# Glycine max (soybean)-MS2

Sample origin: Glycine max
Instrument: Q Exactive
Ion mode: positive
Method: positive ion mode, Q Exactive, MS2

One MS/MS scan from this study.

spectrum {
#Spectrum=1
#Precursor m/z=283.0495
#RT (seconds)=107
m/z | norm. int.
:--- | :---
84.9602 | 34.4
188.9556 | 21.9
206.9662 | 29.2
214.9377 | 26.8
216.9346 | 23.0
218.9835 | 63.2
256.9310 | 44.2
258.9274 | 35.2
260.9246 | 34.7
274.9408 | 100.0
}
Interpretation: Reads as inorganic or metal-containing ion.
